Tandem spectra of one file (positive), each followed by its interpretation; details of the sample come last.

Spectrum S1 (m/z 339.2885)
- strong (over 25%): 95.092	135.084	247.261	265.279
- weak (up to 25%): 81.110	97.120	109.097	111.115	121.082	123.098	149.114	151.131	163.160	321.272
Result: Tentative composition C21H39O3+. A better scan would help confirm this. Elutes at 1354 s.

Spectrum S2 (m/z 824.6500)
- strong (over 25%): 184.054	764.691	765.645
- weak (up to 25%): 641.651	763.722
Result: Tentative composition C48H91NO7P+. A better scan would help confirm this. Much of the strong signal is not assigned to this ion. Elutes at 1360 s.

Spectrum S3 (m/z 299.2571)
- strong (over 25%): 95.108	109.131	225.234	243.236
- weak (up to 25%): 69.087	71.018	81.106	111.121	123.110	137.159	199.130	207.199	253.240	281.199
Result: Tentative composition C18H35O3+. A better scan would help confirm this. Elutes at 1365 s.

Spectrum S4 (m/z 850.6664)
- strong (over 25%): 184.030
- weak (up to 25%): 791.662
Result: A weak lead: PC 42:3, C50H94NO8P, [M+H-H2O]+. (p = 0.59). Elutes at 1378 s.

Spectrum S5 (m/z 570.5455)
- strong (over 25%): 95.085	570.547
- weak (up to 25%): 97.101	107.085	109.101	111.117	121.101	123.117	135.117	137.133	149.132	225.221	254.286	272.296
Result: Small ions: 149.132 C11H17+, 137.133 C10H17+, 135.117 C10H15+, 123.117 C9H15+, 121.101 C9H13+, 111.117 C8H15+, 109.101 C8H13+, 107.085 C8H11+, 97.101 C7H13+, 95.085 C7H11+. Elutes at 1362 s.

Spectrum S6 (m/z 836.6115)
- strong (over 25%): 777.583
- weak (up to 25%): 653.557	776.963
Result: Tentative composition C46H88NNaO8P+. Another ion of the same compound would help confirm this. Elutes at 1344 s.

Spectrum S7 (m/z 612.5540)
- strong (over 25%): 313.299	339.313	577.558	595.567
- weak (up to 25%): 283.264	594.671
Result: Tentative composition C37H74NO5+. A better scan would help confirm this. Elutes at 1401 s.

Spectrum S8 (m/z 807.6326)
- strong (over 25%): 624.568	748.561 [C42H80NNaO6P+ (loss of C3H9N)]
- weak (up to 25%): 146.982 [C2H5NaO4P+]	625.572	749.566
Result: A weak lead: SM 40:2;O2, C45H89N2O6P, [M+Na]+. (p = 0.51). Elutes at 1337 s.

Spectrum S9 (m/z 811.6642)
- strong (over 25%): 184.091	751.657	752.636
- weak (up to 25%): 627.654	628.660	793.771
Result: Tentative composition C47H92N2O6P+. A better scan would help confirm this. Much of the strong signal is not assigned to this ion. Elutes at 1330 s.

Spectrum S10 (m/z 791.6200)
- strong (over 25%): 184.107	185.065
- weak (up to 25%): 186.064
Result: Tentative composition C47H84NO8+. The selected precursor is its M+1 isotope peak. Elutes at 1328 s.

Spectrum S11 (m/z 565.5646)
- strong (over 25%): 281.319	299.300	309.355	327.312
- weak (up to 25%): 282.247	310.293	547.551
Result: The ion is C36H73N2O2+. A better scan would help confirm this. Elutes at 1372 s.

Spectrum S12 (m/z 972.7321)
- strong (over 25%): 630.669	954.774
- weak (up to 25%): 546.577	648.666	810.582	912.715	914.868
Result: Tentative composition C54H102NO13+. A better scan would help confirm this. Elutes at 1384 s.

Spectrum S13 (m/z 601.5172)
- strong (over 25%): 95.085 [C7H11+]	601.520 [C39H69O4+ precursor]
- weak (up to 25%): 97.101 [C7H13+]	107.085 [C8H11+]	109.101 [C8H13+]	121.101 [C9H13+]	123.117 [C9H15+]	135.117 [C10H15+]	137.133 [C10H17+]	149.133 [C11H17+]	263.237 [C18H31O+]	265.253 [C18H33O+]	527.483 [C36H63O2+ (loss of C3H6O2)]	545.494 [C36H65O3+ (loss of C3H4O)]
Result: Tentative composition C39H69O4+. (p = 0.85). Elutes at 1349 s.

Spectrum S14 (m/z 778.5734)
- strong (over 25%): 387.354	392.315 [C24H42NO3+]
- weak (up to 25%): 653.659	654.661	734.624	760.674
Result: Tentative composition C45H81NO7P+. Likely class: Glycerophospholipids. A better scan would help confirm this. (p = 0.80). Elutes at 1347 s.

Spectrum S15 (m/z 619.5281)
- strong (over 25%): 527.482 [C36H63O2+ (loss of C3H8O3)]	545.492 [C36H65O3+ (loss of C3H6O2)]	601.518 [C39H69O4+ (loss of H2O)]	619.529 [C39H71O5+ precursor]
- weak (up to 25%): 95.085 [C7H11+]	97.101 [C7H13+]	109.101 [C8H13+]	121.101 [C9H13+]	123.117 [C9H15+]	135.117 [C10H15+]	149.132 [C11H17+]	263.237 [C18H31O+]	337.273 [C21H37O3+]	509.471 [C36H61O+]
Result: Likely formula C39H70O5 ([M+H]+, ion C39H71O5+). (p = 0.85). Elutes at 1353 s.

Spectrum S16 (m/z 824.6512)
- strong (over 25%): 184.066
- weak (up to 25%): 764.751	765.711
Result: Tentative composition C48H91NO7P+. Elutes at 1383 s.

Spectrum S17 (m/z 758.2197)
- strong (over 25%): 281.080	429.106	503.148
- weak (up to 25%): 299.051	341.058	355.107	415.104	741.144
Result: Likely siloxane background ion. A better scan would help confirm this. (p = 0.93). Elutes at 1366 s.

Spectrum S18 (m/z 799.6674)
- strong (over 25%): 184.040 [C11H6NO2+]
- weak (up to 25%): 739.649 [C44H88N2O4P+ (loss of C2H4O2)]	740.650	781.698
Result: Likely formula C46H91N2O6P ([M+H]+, ion C46H92N2O6P+). A better scan would help confirm this. (p = 0.76). Elutes at 1386 s.

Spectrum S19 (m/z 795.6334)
- strong (over 25%): 612.568	736.562 [C41H80NNaO6P+ (loss of C3H9N)]
- weak (up to 25%): 146.982 [C2H5NaO4P+]	613.573	737.565
Result: Likely formula C44H89N2O6P ([M+Na]+, ion C44H89N2NaO6P+). Likely class: Sphingolipids. (p = 0.78). Elutes at 1363 s.

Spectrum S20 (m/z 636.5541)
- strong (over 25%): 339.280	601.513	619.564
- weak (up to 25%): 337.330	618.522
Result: Tentative composition C39H74NO5+. Elutes at 1360 s.

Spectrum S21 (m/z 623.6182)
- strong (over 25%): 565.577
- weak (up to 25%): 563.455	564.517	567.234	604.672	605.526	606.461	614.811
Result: Likely inorganic or metal-containing ion. A better scan would help confirm this. (p = 0.78). Elutes at 1374 s.

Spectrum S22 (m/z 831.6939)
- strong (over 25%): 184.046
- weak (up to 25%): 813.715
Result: Tentative composition C47H96N2O7P+. A better scan would help confirm this. Elutes at 1356 s.

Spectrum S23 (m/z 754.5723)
- strong (over 25%): 363.289 [C23H39O3+]	392.258 [C26H34NO2+]
- weak (up to 25%): 736.571
Result: Tentative composition C43H81NO7P+. (p = 0.74). Elutes at 1349 s.

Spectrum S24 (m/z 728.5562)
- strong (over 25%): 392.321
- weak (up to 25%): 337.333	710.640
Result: The ion is C41H79NO7P+. Likely class: Glycerophospholipids. A better scan would help confirm this. (p = 0.94). Elutes at 1328 s.

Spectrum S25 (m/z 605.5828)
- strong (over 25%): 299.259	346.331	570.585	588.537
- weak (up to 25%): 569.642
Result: Likely inorganic or metal-containing ion. (p = 0.80). Elutes at 1362 s.

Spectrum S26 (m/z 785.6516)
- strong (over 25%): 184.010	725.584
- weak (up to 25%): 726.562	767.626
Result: The ion is C45H90N2O6P+. A better scan would help confirm this. Elutes at 1357 s.

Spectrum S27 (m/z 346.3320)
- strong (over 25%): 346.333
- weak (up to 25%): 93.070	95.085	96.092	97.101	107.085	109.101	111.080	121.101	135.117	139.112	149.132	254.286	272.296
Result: Small ions: 139.112 C9H15O+, 135.117 C10H15+, 121.101 C9H13+, 111.080 C7H11O+, 109.101 C8H13+, 107.085 C8H11+, 97.101 C7H13+, 95.085 C7H11+, 93.070 C7H9+. Ranked ion formulas (unconfirmed): C20H44NO3+ (73% of fragment height). Elutes at 1364 s.

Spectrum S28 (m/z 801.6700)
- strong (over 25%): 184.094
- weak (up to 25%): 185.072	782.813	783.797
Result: Tentative composition C46H92N2O6P+. The selected precursor is its M+2 isotope peak. Elutes at 1378 s.

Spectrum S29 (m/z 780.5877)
- strong (over 25%): 389.414 [C28H53+]	392.307
- weak (up to 25%): 762.686
Result: Tentative composition C45H83NO7P+. (p = 0.64). Elutes at 1367 s.

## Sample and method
Organism or sample type: Homo sapiens
Acquired on: LTQ Velos ETD
Method: LC-MS/MS lipidomics, positive mode
Material: blood plasma
Title: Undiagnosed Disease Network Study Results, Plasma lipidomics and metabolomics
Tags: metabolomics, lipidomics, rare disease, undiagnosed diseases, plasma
